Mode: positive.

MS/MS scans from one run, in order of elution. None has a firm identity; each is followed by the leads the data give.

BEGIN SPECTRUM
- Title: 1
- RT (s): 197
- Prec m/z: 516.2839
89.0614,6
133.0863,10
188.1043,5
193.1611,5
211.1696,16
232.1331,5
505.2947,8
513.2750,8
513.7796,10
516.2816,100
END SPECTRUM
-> Best ion formula, uncertain: C22H46NO10S+. This scan alone may not settle the call.

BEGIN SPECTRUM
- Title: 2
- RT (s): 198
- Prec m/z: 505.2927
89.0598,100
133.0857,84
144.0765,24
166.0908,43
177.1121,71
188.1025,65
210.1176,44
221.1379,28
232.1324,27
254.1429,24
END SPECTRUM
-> By mass alone: 144.0765 C5H10N3O2+, 89.0598 C4H9O2+. Often a marker: 89.0598 (polyethylene glycol unit); isomers are possible.

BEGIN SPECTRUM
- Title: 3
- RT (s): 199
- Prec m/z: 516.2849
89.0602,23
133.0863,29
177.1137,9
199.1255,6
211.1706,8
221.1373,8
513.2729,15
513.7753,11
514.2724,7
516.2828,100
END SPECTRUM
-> Best ion formula, uncertain: C22H46NO10S+. This scan alone may not settle the call.

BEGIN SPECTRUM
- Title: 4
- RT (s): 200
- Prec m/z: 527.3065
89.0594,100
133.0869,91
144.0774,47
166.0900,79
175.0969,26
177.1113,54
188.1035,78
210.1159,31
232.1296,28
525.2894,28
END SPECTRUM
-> Best ion formula, uncertain: C24H47O12+. This scan alone may not settle the call.

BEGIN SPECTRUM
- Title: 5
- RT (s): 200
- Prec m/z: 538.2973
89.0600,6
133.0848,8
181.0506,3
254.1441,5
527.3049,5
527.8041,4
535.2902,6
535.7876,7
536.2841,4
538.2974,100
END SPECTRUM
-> Best ion formula, uncertain: C26H45NNaO9+. This ion alone may not settle the call.

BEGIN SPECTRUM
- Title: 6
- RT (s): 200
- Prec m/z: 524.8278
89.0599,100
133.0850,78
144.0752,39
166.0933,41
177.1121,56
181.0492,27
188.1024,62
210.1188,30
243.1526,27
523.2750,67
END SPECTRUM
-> By mass alone: 89.0599 C4H9O2+. Often a marker: 89.0599 (polyethylene glycol unit); isomers are possible.

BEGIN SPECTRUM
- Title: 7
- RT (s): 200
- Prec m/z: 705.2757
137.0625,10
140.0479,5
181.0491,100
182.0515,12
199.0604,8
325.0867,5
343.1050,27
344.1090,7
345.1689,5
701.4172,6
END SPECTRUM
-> Best ion formula, uncertain: C35H45O15+. This scan alone may not settle the call.

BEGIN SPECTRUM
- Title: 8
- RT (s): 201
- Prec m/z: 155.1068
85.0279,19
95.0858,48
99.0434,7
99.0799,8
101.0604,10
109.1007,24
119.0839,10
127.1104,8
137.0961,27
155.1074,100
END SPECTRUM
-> Mass differences fit H2O to 137.0961, CH2O2 to 109.1007, C4H8 to 99.0434, C2H4O2 to 95.0858. C9H15O2+; most likely C9H14O2 as [M+H]+. No structure assigned.
Possible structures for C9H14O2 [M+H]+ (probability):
5-pent-1-enyloxolan-2-one, CCCC=CC1CCC(=O)O1 0.14
5-(3-methylbut-1-enyl)oxolan-2-one, CC(C)C=CC1CCC(=O)O1 0.04
not listed 0.82

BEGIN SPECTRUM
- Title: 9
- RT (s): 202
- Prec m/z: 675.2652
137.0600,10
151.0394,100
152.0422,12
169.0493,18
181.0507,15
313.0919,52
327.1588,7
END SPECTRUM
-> Tentatively COc1cc(CC(CO)C(CO)Cc2ccc(OC3OC(COC(=O)c4ccc(O)c(OC)c4)C(O)C(O)C3O)c(OC)c2)ccc1O or a related isomer (C34H42O14, [M+H]+). Likely class: Lignan glycosides.
Possible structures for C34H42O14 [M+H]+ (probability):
COc1cc(CC(CO)C(CO)Cc2ccc(OC3OC(COC(=O)c4ccc(O)c(OC)c4)C(O)C(O)C3O)c(OC)c2)ccc1O 0.41
not listed 0.59

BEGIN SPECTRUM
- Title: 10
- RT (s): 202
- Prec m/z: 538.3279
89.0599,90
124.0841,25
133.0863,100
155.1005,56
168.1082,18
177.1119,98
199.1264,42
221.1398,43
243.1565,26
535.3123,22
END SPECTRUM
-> By mass alone: 89.0599 C4H9O2+. Often a marker: 89.0599 (polyethylene glycol unit); isomers are possible.

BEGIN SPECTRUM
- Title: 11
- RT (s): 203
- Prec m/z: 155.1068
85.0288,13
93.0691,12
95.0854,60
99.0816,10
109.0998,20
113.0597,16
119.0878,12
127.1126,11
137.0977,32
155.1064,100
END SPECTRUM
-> Mass differences fit CO to 127.1126, C3H6 to 113.0597, C2H4O2 to 95.0854. C9H15O2+; most likely C9H14O2 as [M+H]+. No structure assigned. Likely class: Lactones. This scan alone may not settle the call.
Possible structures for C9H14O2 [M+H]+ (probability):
Octahydrocoumarin, trans-(-)-, O=C1CCC2CCCCC2O1 0.30
5-pent-1-enyloxolan-2-one, CCCC=CC1CCC(=O)O1 0.16
5-(3-methylbut-1-enyl)oxolan-2-one, CC(C)C=CC1CCC(=O)O1 0.04
5-(2,2-dimethylcyclopropyl)oxolan-2-one, CC1(C)CC1C1CCC(=O)O1 0.03
not listed 0.47

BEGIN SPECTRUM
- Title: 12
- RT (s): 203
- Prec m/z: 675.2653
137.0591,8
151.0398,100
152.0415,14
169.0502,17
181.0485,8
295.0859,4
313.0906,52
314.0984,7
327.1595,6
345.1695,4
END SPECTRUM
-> Best ion formula, uncertain: C34H43O14+. This scan alone may not settle the call.

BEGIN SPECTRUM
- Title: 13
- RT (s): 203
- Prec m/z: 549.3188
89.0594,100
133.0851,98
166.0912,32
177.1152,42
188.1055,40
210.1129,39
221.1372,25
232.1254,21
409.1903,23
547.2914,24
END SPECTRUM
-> By mass alone: 89.0594 C4H9O2+. Often a marker: 89.0594 (polyethylene glycol unit); isomers are possible.

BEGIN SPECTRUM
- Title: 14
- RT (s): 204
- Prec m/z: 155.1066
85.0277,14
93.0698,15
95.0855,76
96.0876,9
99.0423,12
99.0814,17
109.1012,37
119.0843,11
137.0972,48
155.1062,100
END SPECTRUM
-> Mass differences fit 2 H2O to 119.0843, CH2O2 to 109.1012, C2H4O2 to 95.0855. C9H15O2+; most likely C9H14O2 as [M+H]+. No structure assigned. Likely class: Lactones. This scan alone may not settle the call.
Possible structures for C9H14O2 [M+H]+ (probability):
Octahydrocoumarin, trans-(-)-, O=C1CCC2CCCCC2O1 0.30
5-pent-1-enyloxolan-2-one, CCCC=CC1CCC(=O)O1 0.16
5-(3-methylbut-1-enyl)oxolan-2-one, CC(C)C=CC1CCC(=O)O1 0.04
5-(2,2-dimethylcyclopropyl)oxolan-2-one, CC1(C)CC1C1CCC(=O)O1 0.03
not listed 0.47

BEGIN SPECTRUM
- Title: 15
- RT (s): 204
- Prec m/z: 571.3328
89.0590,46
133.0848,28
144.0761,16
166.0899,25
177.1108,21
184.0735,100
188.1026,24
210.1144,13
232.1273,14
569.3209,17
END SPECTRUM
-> By mass alone: 144.0761 C5H10N3O2+, 89.0590 C4H9O2+. Often a marker: 89.0590 (polyethylene glycol unit); isomers are possible.
